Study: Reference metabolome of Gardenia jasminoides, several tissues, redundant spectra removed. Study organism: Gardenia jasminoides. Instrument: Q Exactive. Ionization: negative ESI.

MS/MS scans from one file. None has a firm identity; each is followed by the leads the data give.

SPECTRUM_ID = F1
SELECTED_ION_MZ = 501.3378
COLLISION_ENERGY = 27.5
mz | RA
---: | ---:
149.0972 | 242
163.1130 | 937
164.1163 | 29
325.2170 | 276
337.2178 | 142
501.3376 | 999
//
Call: Tentatively Cc1cc(Cc2cc(C(C)(C)C)cc(Cc3cc(C)cc(C(C)(C)C)c3O)c2O)c(O)c(C(C)(C)C)c1 or a related isomer (C34H46O3, [M-H]-). Likely class: Benzene and substituted derivatives. Confidence 0.50.
Candidates for C34H46O3 [M-H]-, with the chance of each: Cc1cc(Cc2cc(C(C)(C)C)cc(Cc3cc(C)cc(C(C)(C)C)c3O)c2O)c(O)c(C(C)(C)C)c1 (0.42); Cc1cc(C(C)(C)C)cc(Cc2cc(C(C)(C)C)cc(Cc3cc(C(C)(C)C)cc(C)c3O)c2O)c1O (0.29); Cc1cc(Cc2ccc(C(C)(C)C)c(Cc3cc(C)cc(C(C)(C)C)c3O)c2O)c(O)c(C(C)(C)C)c1 (0.04); none of these (0.25)
Peaks: 149.0972 = C10H13O-; 163.1130 = C11H15O-; 337.2178 = C23H29O2- loss of C11H16O; 501.3376 = C34H45O3- precursor

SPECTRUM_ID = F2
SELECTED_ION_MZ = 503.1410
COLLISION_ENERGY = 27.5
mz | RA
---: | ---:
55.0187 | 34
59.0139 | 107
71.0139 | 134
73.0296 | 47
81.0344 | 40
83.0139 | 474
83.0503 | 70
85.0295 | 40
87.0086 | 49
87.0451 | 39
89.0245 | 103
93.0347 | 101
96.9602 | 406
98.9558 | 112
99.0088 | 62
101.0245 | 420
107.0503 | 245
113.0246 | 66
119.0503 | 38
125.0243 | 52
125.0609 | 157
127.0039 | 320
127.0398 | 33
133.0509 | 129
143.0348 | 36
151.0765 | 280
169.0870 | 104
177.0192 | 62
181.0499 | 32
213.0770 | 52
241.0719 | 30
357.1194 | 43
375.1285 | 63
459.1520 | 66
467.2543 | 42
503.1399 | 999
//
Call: Ion formula probably C21H27O14-. Confidence 0.82.
Peaks: 55.0187 = C3H3O-; 59.0139 = C2H3O2-; 71.0139 = C3H3O2-; 73.0296 = C3H5O2-; 81.0344 = C5H5O-; 83.0139 = C4H3O2-; 83.0503 = C5H7O-; 85.0295 = C4H5O2-; 87.0086 = C3H3O3-; 87.0451 = C4H7O2-; 89.0245 = C3H5O3-; 93.0347 = C6H5O-; 99.0088 = C4H3O3-; 101.0245 = C4H5O3-; 107.0503 = C7H7O-; 113.0246 = C5H5O3-; 119.0503 = C8H7O-; 125.0243 = C6H5O3-; 125.0609 = C7H9O2-; 127.0039 = C5H3O4-; 127.0398 = C6H7O3-; 133.0509 = C5H9O4-; 143.0348 = C6H7O4-; 151.0765 = C9H11O2-; 169.0870 = C9H13O3-; 177.0192 = C9H5O4-; 213.0770 = C10H13O5-; 241.0719 = C11H13O6-; 357.1194 = C16H21O9- loss of C5H6O5; 459.1520 = C20H27O12- loss of CO2; 503.1399 = C21H27O14- precursor

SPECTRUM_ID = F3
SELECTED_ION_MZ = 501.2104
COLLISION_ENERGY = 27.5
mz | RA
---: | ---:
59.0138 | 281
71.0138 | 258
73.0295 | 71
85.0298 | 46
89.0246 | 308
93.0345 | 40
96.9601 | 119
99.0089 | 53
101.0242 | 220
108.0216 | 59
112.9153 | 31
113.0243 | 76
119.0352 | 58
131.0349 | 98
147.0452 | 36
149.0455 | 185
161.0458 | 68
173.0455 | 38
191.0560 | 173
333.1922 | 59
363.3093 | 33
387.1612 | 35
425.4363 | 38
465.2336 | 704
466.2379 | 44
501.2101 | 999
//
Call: Mass differences fit HCl to 465.2336. Low-mass fragments fit 161.0458 C6H9O5-, 119.0352 C4H7O4-, 113.0243 C5H5O3-, 101.0242 C4H5O3-, 99.0089 C4H3O3-, 93.0345 C6H5O-, 89.0246 C3H5O3-, 85.0298 C4H5O2-, 73.0295 C3H5O2-, 71.0138 C3H3O2-, 59.0138 C2H3O2-. Commonly read as 89.0246 (lactate), though other structures fit.

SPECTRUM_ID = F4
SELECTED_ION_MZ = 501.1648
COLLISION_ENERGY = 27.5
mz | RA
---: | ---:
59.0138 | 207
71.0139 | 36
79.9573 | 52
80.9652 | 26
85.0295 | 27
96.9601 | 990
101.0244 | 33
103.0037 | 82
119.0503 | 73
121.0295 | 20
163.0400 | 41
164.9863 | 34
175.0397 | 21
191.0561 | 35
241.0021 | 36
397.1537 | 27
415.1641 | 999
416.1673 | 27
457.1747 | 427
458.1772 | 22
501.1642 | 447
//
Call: Low-mass fragments fit 103.0037 C3H3O4-, 59.0138 C2H3O2-. Tentative formulas, best first: C19H33O13S-, score 0.32.

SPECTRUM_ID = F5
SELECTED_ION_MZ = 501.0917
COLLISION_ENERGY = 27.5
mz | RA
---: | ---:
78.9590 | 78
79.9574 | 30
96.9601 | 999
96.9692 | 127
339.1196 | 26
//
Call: Likely inorganic or metal-containing ion. Confidence 0.80.

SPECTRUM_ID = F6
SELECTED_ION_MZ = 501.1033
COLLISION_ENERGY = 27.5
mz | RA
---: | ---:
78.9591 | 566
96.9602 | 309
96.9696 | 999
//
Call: [M+HCOO]- of C17H21N4O9P; probably flavin mononucleotide, Cc1cc2nc3c(O)nc(=O)nc-3n(CC(O)C(O)C(O)COP(=O)(O)O)c2cc1C or a near isomer. Confidence 0.78.
Candidates for C17H21N4O9P [M+HCOO]-, with the chance of each: flavin mononucleotide, Cc1cc2nc3c(O)nc(=O)nc-3n(CC(O)C(O)C(O)COP(=O)(O)O)c2cc1C (0.22); none of these (0.78)
Peaks: 78.9591 = O3P-; 96.9696 = H2O4P-

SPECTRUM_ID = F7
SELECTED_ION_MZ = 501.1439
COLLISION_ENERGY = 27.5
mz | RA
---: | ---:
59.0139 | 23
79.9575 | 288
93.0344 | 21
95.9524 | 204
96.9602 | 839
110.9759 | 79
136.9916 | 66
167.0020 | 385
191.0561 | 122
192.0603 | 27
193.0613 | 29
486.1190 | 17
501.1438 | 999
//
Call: Tentative formulas, best first: C22H29O11S-, score 0.60. If right, neutral C22H30O11S, [M-H]-. Under C22H29O11S-: fragment formulas: 191.0561 C7H11O6-, 167.0020 C4H7O5S-, 136.9916 C3H5O4S-, 110.9759 CH3O4S-, 96.9602 HO4S-.

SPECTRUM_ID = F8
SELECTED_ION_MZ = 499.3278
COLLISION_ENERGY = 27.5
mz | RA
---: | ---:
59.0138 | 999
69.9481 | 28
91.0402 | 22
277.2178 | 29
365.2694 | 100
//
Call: Ion formula probably C27H47O8-. Confidence 0.66.
Peaks: 59.0138 = C2H3O2-; 365.2694 = C22H37O4- loss of C5H10O4

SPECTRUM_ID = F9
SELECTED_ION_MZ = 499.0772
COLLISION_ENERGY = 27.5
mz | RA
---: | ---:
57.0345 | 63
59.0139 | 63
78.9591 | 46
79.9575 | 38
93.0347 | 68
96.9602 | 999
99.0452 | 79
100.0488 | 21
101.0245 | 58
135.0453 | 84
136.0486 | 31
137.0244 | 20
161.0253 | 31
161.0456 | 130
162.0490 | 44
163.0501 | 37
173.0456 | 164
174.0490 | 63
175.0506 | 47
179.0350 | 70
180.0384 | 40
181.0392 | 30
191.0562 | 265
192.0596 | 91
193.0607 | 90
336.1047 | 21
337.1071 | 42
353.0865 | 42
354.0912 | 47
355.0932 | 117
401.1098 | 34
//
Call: Low-mass fragments fit 101.0245 C4H5O3-, 99.0452 C5H7O2-, 93.0347 C6H5O-, 59.0139 C2H3O2-, 57.0345 C3H5O-.

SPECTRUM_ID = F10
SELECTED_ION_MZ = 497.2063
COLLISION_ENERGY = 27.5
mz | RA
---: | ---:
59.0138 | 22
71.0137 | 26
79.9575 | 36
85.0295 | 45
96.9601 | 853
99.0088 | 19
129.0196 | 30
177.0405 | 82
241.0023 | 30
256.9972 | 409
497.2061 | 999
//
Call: Low-mass fragments fit 85.0295 C4H5O2-. Tentative formulas, best first: C21H37O11S-, score 0.23.

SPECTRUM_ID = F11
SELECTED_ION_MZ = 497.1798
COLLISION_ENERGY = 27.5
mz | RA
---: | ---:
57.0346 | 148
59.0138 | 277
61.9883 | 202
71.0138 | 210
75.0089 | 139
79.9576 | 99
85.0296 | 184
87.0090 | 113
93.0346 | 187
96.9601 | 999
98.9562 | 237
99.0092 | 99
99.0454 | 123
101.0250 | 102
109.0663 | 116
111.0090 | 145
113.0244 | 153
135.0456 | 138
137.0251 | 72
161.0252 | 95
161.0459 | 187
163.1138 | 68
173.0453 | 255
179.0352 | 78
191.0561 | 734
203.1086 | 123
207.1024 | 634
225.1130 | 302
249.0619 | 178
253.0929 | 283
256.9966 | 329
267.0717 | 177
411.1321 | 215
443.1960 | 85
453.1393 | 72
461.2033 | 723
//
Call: Mass differences fit HCl to 461.2033. Low-mass fragments fit 161.0459 C6H9O5-, 113.0244 C5H5O3-, 111.0090 C5H3O3-, 109.0663 C7H9O-, 101.0250 C4H5O3-, 99.0454 C5H7O2-, 99.0092 C4H3O3-, 93.0346 C6H5O-, 87.0090 C3H3O3-, 85.0296 C4H5O2-, 75.0089 C2H3O3-, 71.0138 C3H3O2-, 59.0138 C2H3O2-, 57.0346 C3H5O-. Commonly read as 161.0459 (hexose fragment), 113.0244 (hexuronic acid or hexose fragment), 93.0346 (phenolate), though other structures fit.

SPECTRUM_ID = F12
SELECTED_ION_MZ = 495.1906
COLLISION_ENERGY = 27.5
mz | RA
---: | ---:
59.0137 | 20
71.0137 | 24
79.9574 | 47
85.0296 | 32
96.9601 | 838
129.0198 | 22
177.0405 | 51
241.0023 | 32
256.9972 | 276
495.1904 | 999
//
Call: Tentative formulas, best first: C21H35O11S-, score 0.30.

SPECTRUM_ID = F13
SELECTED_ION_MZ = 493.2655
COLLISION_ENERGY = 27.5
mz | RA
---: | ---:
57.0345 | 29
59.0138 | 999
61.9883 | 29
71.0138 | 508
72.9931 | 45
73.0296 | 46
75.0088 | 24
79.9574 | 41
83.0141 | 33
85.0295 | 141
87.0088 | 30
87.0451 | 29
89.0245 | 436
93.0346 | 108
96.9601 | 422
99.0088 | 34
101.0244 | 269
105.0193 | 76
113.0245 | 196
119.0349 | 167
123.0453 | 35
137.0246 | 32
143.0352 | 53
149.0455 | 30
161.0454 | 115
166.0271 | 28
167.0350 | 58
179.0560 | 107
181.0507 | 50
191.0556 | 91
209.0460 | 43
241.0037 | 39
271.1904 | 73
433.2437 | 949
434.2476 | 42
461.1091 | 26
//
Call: Ion C23H41O11-, likely [M+CH3COO]- of C21H38O9; structure open. Confidence 0.85.
Peaks: 59.0138 = C2H3O2-; 71.0138 = C3H3O2-; 72.9931 = C2HO3-; 73.0296 = C3H5O2-; 85.0295 = C4H5O2-; 89.0245 = C3H5O3-; 93.0346 = C6H5O-; 101.0244 = C4H5O3-; 105.0193 = C3H5O4-; 113.0245 = C5H5O3-; 119.0349 = C4H7O4-; 143.0352 = C6H7O4-; 161.0454 = C6H9O5-; 167.0350 = C8H7O4-; 179.0560 = C6H11O6-; 181.0507 = C9H9O4-; 191.0556 = C7H11O6-; 209.0460 = C10H9O5-

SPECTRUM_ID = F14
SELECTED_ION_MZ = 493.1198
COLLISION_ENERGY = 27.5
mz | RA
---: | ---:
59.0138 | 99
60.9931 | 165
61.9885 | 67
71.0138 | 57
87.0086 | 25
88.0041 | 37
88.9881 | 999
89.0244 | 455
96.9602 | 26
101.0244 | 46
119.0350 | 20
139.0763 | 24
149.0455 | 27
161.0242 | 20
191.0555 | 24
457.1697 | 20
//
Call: Ion C19H25O15-, likely [M-H]- of C19H26O15; structure open. Likely class: Prenol lipids. Confidence 0.75.
Peaks: 59.0138 = C2H3O2-; 60.9931 = CHO3-; 71.0138 = C3H3O2-; 88.9881 = C2HO4-; 89.0244 = C3H5O3-; 101.0244 = C4H5O3-

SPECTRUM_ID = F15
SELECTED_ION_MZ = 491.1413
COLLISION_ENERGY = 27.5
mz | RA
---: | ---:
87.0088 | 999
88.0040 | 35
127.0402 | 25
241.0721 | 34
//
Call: Ion formula probably C20H27O14-. Confidence 0.89.
Peaks: 87.0088 = C3H3O3-

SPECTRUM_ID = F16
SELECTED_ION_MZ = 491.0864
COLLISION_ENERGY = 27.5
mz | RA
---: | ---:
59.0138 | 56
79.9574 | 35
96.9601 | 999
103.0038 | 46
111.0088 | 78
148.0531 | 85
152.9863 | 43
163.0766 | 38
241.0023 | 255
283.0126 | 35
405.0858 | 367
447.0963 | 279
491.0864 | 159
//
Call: Ion formula probably C19H23O13S-. Confidence 0.51.
Peaks: 59.0138 = C2H3O2-; 96.9601 = HO4S-; 103.0038 = C3H3O4-; 111.0088 = C5H3O3-; 152.9863 = C3H5O5S-; 241.0023 = C6H9O8S-; 491.0864 = C19H23O13S- precursor
